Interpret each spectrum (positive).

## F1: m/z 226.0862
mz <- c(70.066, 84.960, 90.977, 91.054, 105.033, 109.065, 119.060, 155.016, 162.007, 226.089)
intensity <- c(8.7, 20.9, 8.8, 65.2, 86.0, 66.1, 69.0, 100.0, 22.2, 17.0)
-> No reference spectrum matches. No formula scored well. Retention time: 323 s.

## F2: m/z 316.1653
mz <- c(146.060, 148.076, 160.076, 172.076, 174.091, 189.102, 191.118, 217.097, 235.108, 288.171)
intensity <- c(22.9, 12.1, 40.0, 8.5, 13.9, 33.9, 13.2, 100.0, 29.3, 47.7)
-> Tentatively CC(C)C(NC(=O)N1CC2CC(C1)c1cccc(=O)n1C2)C(=O)O or a related isomer (C17H23N3O4, [M+H-H2O]+). Likely class: Lupin alkaloids. Retention time: 323 s.
Ranked candidates for C17H23N3O4 [M+H-H2O]+: CC(C)C(NC(=O)N1CC2CC(C1)c1cccc(=O)n1C2)C(=O)O: 0.46; something else: 0.54

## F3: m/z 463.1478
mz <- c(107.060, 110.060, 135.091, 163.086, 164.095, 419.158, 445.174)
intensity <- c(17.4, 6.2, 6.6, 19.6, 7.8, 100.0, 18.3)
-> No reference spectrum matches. Candidate ion formulas, none certain: C18H28N2O10P+, score 0.43; C23H24N2NaO7+, score 0.11. Losses from the precursor: CO2 to 419.158. Retention time: 325 s.

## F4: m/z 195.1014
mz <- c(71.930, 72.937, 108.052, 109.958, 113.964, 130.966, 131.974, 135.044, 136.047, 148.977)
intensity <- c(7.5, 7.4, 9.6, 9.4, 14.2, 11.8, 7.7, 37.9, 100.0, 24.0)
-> Tentative composition C11H15O3+. This spectrum alone may not be enough to confirm it. Retention time: 326 s.

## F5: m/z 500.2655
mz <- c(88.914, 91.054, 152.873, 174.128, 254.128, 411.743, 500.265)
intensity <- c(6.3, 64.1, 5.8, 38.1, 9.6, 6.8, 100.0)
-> Tentatively CC(C(=O)NC1CCN(Cc2ccccc2)CC1)N1C(=O)N2CCc3c([nH]c4ccccc34)C2(C)C1=O or a related isomer (C29H33N5O3, [M+H]+). Retention time: 327 s.
Ranked candidates for C29H33N5O3 [M+H]+: CC(C(=O)NC1CCN(Cc2ccccc2)CC1)N1C(=O)N2CCc3c([nH]c4ccccc34)C2(C)C1=O: 0.62; something else: 0.38

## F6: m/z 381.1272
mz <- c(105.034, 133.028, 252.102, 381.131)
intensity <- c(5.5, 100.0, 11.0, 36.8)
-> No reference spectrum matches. Candidate ion formulas, none certain: C21H21N2O3S+, score 0.36. Retention time: 331 s.

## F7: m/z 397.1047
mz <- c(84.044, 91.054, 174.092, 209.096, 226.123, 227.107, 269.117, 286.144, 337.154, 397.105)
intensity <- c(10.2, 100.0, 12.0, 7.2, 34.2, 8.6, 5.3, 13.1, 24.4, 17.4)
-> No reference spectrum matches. No formula scored well. Retention time: 331 s.

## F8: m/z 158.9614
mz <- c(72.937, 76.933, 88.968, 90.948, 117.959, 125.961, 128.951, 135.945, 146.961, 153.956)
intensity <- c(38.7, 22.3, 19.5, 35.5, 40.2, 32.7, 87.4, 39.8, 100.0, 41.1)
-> Reads as inorganic or metal-containing ion. Retention time: 334 s.

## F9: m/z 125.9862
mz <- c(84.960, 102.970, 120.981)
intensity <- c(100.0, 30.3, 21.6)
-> Reads as calcium adduct ion (CaC3H4NO2+). Retention time: 335 s.

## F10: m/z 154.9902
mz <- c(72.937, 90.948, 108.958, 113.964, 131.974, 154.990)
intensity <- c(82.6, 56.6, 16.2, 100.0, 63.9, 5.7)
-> Reads as inorganic or metal-containing ion. Retention time: 336 s.

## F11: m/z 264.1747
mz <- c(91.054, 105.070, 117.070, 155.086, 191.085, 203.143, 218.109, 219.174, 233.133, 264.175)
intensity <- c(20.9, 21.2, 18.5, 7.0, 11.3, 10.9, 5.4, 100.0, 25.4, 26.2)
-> Ion formula C19H22N+; adduct and structure open. Retention time: 336 s.

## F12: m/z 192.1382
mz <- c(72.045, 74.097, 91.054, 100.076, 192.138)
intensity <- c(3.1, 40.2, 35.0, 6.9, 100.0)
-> Likely N,N-Diethyl-2-phenylacetamide, CCN(CC)C(=O)Cc1ccccc1 (C12H17NO, [M+H]+). Likely class: Benzene and substituted derivatives. Retention time: 336 s.
Ranked candidates for C12H17NO [M+H]+: N,N-Diethyl-2-phenylacetamide, CCN(CC)C(=O)Cc1ccccc1: 0.77; something else: 0.23

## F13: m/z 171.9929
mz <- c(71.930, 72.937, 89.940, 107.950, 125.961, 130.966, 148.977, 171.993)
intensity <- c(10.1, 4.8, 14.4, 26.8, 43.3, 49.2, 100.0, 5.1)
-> Reads as inorganic or metal-containing ion. Retention time: 337 s.

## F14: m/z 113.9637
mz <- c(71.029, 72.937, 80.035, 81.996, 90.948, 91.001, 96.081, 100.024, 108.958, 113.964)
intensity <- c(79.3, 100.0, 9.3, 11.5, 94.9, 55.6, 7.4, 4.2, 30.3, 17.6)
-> Reads as iron adduct ion (FeC2H4NO+). Retention time: 338 s.

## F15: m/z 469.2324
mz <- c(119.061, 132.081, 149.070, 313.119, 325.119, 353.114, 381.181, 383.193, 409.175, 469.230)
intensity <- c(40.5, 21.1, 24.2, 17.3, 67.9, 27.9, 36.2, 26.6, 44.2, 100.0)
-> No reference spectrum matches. No formula scored well. Retention time: 339 s.

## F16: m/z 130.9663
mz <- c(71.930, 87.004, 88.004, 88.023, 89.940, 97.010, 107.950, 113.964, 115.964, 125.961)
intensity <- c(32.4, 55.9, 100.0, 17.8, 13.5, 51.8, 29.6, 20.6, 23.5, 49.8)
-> Reads as iron adduct ion (FeC2H5NO2+). Retention time: 340 s.

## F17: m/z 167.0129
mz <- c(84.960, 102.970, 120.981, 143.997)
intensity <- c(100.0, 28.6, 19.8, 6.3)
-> Reads as inorganic or metal-containing ion. Retention time: 343 s.

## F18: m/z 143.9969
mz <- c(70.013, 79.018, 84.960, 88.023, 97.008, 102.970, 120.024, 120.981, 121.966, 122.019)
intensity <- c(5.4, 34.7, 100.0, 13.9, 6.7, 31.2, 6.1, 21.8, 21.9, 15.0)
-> Reads as inorganic or metal-containing ion. Retention time: 343 s.

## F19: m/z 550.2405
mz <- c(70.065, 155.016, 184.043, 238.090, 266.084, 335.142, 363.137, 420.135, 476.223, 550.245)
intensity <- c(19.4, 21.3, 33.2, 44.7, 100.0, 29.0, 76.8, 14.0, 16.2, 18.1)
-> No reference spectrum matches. No formula scored well. Retention time: 343 s.

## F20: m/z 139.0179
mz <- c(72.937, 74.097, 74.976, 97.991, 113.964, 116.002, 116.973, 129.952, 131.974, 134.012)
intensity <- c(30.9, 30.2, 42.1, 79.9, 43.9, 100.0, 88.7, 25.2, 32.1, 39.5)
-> Reads as inorganic or metal-containing ion. Retention time: 344 s.

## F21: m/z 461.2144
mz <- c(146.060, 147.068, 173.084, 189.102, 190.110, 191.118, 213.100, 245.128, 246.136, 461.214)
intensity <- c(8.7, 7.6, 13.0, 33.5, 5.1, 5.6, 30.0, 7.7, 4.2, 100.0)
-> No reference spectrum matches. No formula scored well. Retention time: 344 s.

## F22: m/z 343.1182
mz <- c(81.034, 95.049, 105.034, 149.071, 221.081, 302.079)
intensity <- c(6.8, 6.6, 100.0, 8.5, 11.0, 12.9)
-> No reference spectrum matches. No formula scored well. Retention time: 350 s.

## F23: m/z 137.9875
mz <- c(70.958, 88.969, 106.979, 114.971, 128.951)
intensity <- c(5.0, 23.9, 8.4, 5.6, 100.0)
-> Reads as inorganic or metal-containing ion. Retention time: 351 s.

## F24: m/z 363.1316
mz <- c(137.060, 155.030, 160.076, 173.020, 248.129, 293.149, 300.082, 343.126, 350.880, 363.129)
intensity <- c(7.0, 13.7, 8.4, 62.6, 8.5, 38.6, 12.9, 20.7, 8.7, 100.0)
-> Fragments: 343.126 C19H17F2N2O2+, 155.030 C8H5F2O+. [M+H]+ of C19H17F3N2O2; probably O=C(c1cccc(C(F)(F)F)c1)N1CC2CC(C1)c1cccc(=O)n1C2 or a near isomer. Retention time: 353 s.
Ranked candidates for C19H17F3N2O2 [M+H]+: O=C(c1cccc(C(F)(F)F)c1)N1CC2CC(C1)c1cccc(=O)n1C2: 0.05; O=C(c1ccc(C(F)(F)F)cc1)N1CC2CC(C1)c1cccc(=O)n1C2: 0.04; O=C(c1ccccc1C(F)(F)F)N1CC2CC(C1)c1cccc(=O)n1C2 (in silico): 0.03; something else: 0.88

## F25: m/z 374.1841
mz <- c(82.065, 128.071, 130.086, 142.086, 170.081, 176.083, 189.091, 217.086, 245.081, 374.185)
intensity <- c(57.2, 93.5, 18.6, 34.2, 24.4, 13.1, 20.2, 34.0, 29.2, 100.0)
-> [M+Na]+ of C21H25N3O2; probably CC(C)c1ccc(NC(=O)N2CC3CC(C2)c2cccc(=O)n2C3)cc1 or a near isomer. Likely class: Lupin alkaloids. This ion alone may not settle the call. Retention time: 354 s.

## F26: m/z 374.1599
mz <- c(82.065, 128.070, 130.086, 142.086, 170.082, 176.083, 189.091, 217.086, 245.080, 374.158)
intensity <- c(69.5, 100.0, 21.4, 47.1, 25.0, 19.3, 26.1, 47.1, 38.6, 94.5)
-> Fragments: 217.086 C13H13O3+, 128.070 C6H10NO2+, 82.065 C5H8N+. [M+H]+ of C20H23NO6; probably Cc1c(C)c2ccc(OCC(=O)N3CCC(C(=O)O)CC3)c(C)c2oc1=O or a near isomer. Retention time: 354 s.

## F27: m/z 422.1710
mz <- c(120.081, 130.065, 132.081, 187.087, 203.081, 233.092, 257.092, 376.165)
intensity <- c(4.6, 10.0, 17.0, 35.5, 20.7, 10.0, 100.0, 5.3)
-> Assigned ions: 257.092 C14H13N2O3+, 203.081 C11H11N2O2+, 187.087 C11H11N2O+, 132.081 C9H10N+. Likely O=C(CCN1C(=O)C2Cc3ccccc3CN2C1=O)NC(Cc1ccccc1)C(=O)O (C23H23N3O5, [M+H]+). Likely class: Carboxylic acids and derivatives. Retention time: 360 s.
Ranked candidates for C23H23N3O5 [M+H]+: O=C(CCN1C(=O)C2Cc3ccccc3CN2C1=O)NC(Cc1ccccc1)C(=O)O: 0.85; something else: 0.15

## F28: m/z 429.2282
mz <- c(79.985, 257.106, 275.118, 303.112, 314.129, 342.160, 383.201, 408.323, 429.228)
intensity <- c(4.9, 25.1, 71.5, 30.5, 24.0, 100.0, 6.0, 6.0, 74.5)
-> Fragments: 342.160 C22H20N3O+, 314.129 C20H16N3O+, 303.112 C19H15N2O2+, 275.118 C18H15N2O+. [M+H]+ of C26H28N4O2; best candidate, uncertain: Cc1ccc(-c2nc(C(=O)NCCCN3CCOCC3)cc3c2[nH]c2ccccc23)cc1. Likely class: Harmala alkaloids. Retention time: 361 s.
Ranked candidates for C26H28N4O2 [M+H]+: Cc1ccc(-c2nc(C(=O)NCCCN3CCOCC3)cc3c2[nH]c2ccccc23)cc1: 0.55; Cc1ccccc1-c1nc(C(=O)NCCCN2CCOCC2)cc2c1[nH]c1ccccc12: 0.15; something else: 0.30

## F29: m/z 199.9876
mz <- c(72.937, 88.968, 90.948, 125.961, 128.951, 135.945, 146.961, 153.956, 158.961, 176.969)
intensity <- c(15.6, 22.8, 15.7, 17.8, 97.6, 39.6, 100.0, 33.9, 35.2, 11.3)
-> Reads as inorganic or metal-containing ion. Retention time: 363 s.

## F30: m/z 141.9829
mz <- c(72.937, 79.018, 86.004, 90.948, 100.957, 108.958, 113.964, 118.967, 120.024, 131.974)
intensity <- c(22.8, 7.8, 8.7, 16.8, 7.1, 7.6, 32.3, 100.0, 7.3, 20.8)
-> Reads as inorganic or metal-containing ion. Retention time: 363 s.

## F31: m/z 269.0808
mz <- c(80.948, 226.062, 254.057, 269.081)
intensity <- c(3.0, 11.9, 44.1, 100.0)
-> C16H13O4+; most likely C16H12O4 as [M+H]+. No structure assigned. Retention time: 368 s.
Ranked candidates: Tectochrysin, COc1cc(O)c2c(=O)cc(-c3ccccc3)oc2c1 as [M+H]+: 0.27; 2-(4-hydroxy-3-methoxyphenyl)chromenylium-7-ol, COc1cc(-c2ccc3ccc(O)cc3[o+]2)ccc1O as [M]+: 0.04; Trigraecum, COc1cc2c(=O)cc(-c3ccccc3)oc2cc1O as [M+H]+: 0.03; something else: 0.66

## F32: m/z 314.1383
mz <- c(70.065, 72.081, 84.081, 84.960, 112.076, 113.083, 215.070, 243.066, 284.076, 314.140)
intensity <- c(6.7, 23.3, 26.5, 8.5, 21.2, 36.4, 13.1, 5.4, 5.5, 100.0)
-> [M+H]+ of C18H19NO4; best candidate, uncertain: O=C(COc1ccc2c3c(c(=O)oc2c1)CCC3)N1CCCC1. Retention time: 368 s.
Ranked candidates for C18H19NO4 [M+H]+: O=C(COc1ccc2c3c(c(=O)oc2c1)CCC3)N1CCCC1: 0.51; something else: 0.49

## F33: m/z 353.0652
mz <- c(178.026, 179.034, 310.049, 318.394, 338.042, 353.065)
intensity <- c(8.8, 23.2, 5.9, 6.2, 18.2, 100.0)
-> [M+H]+ of C19H12O7; probably Daphnoretin, COc1cc2cc(Oc3ccc4ccc(=O)oc4c3)c(=O)oc2cc1O or a near isomer. Likely class: Coumarins and derivatives. Retention time: 369 s.
Ranked candidates for C19H12O7 [M+H]+: Daphnoretin, COc1cc2cc(Oc3ccc4ccc(=O)oc4c3)c(=O)oc2cc1O: 0.38; 3-hydroxy-7-methoxy-6-(2-oxochromen-6-yl)oxychromen-2-one, COc1cc2oc(=O)c(O)cc2cc1Oc1ccc2oc(=O)ccc2c1: 0.15; 7-hydroxy-6-methoxy-3-(2-oxochromen-6-yl)oxychromen-2-one, COc1cc2cc(Oc3ccc4oc(=O)ccc4c3)c(=O)oc2cc1O: 0.13; 6-hydroxy-7-methoxy-3-(2-oxochromen-7-yl)oxychromen-2-one, COc1cc2oc(=O)c(Oc3ccc4ccc(=O)oc4c3)cc2cc1O: 0.12; something else: 0.22

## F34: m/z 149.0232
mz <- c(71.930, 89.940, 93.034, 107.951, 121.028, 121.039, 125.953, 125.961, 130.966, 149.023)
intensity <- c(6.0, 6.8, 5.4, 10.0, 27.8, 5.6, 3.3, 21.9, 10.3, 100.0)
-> Reads as inorganic or metal-containing ion. Retention time: 369 s.

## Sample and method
Mass spectrometer: Q Exactive
Preparation in this study: Natural products mixture analysed on a Q Exactive with a 10 cm C18 column.
Study design: A mixture of natural products from the NIH collection was analysed by LC-MS on a Q Exactive.
Material: NIH natural products mixture
Method: Q Exactive, C18 column 10 cm
Study: NIH NP mixture UV
Keywords: NIH Natural products
